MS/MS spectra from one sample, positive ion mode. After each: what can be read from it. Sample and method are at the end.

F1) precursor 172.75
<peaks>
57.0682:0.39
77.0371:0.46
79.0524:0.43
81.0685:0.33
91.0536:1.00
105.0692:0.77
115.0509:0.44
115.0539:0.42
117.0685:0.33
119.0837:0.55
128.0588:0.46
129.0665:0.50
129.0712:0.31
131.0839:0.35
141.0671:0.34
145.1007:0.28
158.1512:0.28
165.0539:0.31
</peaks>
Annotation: No confident formula. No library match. Retention 23.3 min.

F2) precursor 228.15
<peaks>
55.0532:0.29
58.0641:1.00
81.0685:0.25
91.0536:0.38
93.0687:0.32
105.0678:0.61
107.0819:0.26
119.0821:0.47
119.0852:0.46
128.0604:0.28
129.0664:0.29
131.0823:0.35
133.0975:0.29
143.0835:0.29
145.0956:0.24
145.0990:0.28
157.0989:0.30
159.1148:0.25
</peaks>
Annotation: Small ions: 119.0852 C9H11+, 107.0819 C3H11N2O2+. No confident formula. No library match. Retention 23.3 min.

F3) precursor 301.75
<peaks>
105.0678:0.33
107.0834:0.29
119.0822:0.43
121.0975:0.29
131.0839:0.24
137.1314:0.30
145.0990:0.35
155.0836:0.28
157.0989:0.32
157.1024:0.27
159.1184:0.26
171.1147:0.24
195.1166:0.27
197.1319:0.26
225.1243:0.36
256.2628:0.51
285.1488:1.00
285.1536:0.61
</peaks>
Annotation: No confident formula. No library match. Retention 23.3 min.

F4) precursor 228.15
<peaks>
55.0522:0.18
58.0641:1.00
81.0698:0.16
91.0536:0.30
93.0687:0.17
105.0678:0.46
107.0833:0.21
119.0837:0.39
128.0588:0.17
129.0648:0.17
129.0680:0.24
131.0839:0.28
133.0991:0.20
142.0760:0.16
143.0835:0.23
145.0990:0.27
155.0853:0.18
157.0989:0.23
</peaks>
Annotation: Small ions: 155.0853 C12H11+, 81.0698 C6H9+. No confident formula. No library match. Retention 23.3 min.

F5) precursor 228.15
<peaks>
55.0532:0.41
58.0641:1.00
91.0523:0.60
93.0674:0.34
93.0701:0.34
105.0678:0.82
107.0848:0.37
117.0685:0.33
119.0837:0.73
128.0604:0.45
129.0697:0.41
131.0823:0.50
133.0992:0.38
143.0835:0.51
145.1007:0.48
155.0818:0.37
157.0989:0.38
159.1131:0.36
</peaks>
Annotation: Small ions: 129.0697 C10H9+, 93.0701 C7H9+. No confident formula. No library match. Retention 23.3 min.

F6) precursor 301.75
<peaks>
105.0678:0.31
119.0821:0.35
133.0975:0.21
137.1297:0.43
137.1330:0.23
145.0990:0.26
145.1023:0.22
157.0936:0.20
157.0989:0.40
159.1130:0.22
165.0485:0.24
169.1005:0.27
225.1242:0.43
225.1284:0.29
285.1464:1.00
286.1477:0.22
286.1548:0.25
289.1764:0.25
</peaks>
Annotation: No confident formula. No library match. Retention 23.3 min.

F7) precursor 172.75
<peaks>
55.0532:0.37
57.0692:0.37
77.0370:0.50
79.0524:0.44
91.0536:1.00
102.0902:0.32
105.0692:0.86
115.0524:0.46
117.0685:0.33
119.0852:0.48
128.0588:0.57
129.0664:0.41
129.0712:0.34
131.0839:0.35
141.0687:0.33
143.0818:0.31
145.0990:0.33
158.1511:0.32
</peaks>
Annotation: No confident formula. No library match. Retention 23.3 min.

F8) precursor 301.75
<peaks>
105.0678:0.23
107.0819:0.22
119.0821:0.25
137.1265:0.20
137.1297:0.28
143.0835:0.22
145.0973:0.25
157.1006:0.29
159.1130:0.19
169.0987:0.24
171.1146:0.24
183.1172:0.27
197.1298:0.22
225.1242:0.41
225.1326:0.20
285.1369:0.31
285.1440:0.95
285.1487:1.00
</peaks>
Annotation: No confident formula. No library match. Retention 23.3 min.

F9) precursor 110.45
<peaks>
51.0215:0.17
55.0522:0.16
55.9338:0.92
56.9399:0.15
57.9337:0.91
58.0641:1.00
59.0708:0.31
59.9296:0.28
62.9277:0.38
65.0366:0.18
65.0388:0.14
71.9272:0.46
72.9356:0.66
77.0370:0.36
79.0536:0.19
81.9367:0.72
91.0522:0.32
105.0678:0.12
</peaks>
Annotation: No confident formula. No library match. Retention 23.3 min.

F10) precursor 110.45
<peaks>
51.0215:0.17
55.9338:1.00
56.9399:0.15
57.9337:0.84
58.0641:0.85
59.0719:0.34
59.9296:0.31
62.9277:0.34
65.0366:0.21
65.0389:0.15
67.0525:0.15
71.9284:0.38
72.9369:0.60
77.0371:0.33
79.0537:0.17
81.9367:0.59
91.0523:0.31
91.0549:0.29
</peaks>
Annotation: No confident formula. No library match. Retention 23.3 min.

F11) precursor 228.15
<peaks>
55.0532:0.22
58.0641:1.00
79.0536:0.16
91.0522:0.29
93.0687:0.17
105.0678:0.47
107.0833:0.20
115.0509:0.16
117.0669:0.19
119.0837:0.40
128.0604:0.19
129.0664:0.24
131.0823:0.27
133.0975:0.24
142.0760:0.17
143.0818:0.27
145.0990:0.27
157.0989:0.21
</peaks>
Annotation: No confident formula. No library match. Retention 23.3 min.

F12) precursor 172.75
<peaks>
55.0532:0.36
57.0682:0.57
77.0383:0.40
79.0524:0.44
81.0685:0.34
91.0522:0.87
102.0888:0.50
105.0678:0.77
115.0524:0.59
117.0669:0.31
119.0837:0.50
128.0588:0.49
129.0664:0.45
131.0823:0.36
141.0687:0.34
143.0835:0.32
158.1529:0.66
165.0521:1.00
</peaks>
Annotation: No confident formula. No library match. Retention 23.3 min.

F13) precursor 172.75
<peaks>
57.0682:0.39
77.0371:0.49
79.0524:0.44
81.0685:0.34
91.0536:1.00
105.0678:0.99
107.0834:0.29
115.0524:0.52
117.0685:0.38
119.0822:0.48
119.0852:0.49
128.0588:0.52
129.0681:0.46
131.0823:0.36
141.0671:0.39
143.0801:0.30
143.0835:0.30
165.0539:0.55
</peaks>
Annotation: No confident formula. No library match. Retention 23.3 min.

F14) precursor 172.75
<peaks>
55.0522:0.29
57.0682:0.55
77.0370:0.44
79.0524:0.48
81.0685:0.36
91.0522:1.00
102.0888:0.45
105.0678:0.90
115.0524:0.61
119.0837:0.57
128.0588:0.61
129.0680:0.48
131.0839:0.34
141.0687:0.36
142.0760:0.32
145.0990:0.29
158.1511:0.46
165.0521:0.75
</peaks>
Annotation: No confident formula. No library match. Retention 23.3 min.

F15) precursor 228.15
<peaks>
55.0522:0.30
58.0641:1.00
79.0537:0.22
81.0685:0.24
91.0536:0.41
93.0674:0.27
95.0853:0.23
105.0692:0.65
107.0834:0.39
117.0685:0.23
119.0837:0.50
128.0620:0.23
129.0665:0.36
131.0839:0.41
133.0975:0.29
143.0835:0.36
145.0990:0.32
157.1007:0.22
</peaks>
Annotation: Small ions: 95.0853 C7H11+. No confident formula. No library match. Retention 23.3 min.

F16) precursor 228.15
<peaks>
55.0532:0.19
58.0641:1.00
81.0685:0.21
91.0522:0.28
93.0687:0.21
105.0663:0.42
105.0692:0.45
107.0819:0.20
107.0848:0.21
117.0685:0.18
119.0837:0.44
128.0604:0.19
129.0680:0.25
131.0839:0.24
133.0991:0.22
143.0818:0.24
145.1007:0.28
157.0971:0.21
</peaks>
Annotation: Small ions: 107.0819 C3H11N2O2+. No confident formula. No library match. Retention 23.3 min.

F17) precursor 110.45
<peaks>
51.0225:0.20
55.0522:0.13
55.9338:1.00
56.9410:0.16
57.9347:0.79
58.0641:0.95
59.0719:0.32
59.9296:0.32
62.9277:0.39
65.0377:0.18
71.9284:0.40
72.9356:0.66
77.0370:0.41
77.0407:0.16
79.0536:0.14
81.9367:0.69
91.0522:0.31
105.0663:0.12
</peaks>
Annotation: No confident formula. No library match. Retention 23.3 min.

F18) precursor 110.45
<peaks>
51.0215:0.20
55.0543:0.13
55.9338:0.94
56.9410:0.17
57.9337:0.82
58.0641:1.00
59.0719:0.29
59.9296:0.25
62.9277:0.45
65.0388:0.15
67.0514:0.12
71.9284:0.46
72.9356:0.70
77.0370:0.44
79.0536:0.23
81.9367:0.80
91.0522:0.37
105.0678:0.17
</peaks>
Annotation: No confident formula. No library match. Retention 23.3 min.

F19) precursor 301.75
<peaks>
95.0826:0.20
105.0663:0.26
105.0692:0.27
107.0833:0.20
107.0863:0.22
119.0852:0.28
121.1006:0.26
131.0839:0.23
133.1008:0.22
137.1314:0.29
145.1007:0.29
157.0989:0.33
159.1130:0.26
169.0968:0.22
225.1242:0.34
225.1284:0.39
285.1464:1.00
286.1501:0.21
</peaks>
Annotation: No confident formula. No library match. Retention 23.3 min.

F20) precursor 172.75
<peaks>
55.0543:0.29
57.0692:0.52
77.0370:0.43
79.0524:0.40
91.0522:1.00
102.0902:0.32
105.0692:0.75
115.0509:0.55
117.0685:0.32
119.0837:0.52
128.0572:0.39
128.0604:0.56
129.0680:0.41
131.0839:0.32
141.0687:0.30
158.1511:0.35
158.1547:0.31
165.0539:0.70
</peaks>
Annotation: No confident formula. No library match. Retention 23.3 min.

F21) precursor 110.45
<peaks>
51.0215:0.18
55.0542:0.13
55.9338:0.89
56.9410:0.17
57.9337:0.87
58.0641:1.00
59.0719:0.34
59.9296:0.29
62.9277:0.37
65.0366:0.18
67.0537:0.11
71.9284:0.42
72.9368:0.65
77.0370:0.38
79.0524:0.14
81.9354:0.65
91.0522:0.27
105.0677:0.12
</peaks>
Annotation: No confident formula. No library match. Retention 23.3 min.

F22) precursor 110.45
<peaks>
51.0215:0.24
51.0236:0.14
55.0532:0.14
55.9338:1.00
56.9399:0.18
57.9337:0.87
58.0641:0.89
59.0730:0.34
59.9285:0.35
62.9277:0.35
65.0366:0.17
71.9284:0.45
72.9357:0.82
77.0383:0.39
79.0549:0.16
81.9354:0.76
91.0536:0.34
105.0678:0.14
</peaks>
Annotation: No confident formula. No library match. Retention 23.3 min.

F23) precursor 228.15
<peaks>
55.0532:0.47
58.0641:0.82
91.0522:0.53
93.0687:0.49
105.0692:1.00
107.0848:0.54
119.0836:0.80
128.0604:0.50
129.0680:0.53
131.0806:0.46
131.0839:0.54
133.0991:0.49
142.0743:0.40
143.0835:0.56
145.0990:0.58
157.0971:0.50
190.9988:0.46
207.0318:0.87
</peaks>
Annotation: No confident formula. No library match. Retention 23.3 min.

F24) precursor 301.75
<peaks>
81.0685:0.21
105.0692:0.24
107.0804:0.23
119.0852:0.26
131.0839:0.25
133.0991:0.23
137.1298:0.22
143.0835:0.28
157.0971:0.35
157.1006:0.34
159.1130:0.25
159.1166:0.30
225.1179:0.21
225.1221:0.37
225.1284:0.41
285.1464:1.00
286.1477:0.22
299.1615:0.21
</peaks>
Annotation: No confident formula. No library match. Retention 23.3 min.

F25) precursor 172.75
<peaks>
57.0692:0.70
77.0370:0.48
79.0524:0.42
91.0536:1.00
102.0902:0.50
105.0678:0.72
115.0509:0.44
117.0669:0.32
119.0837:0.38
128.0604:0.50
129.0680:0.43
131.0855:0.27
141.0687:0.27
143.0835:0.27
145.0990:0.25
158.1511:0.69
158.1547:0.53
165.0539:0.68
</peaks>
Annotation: No confident formula. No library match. Retention 23.3 min.

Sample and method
Source given for the study: Water
Method: in-house method, reversed-phase LC-HRMS
Material: river water passive sampler extract
